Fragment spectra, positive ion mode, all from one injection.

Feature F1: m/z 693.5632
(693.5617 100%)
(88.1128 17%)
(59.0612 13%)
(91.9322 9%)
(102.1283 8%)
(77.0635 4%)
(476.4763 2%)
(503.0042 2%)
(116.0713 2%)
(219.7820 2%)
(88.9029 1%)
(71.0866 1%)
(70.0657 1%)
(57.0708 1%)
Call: The ion is C40H78NaO7+. This ion alone may not settle the call. Observed at 832 s.

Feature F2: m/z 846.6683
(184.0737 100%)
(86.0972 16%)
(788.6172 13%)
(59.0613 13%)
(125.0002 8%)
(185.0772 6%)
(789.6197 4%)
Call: Low-mass fragments fit 86.0972 C5H12N+, 59.0613 C2H7N2+. Observed at 830 s.

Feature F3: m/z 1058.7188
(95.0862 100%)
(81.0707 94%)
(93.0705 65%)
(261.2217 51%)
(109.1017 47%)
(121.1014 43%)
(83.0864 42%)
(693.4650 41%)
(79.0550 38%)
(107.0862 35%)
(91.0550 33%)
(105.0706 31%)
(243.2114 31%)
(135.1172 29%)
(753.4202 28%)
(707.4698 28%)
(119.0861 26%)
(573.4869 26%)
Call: Low-mass fragments fit 119.0861 C9H11+, 109.1017 C8H13+, 107.0862 C8H11+, 105.0706 C8H9+, 95.0862 C7H11+, 93.0705 C7H9+, 91.0550 C7H7+, 83.0864 C6H11+, 81.0707 C6H9+, 79.0550 C6H7+. Often a marker: 91.0550 (benzyl or tropylium); isomers are possible. Observed at 831 s.

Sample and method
Source: Homo sapiens
Mass spectrometer: Q-Exactive
Preparation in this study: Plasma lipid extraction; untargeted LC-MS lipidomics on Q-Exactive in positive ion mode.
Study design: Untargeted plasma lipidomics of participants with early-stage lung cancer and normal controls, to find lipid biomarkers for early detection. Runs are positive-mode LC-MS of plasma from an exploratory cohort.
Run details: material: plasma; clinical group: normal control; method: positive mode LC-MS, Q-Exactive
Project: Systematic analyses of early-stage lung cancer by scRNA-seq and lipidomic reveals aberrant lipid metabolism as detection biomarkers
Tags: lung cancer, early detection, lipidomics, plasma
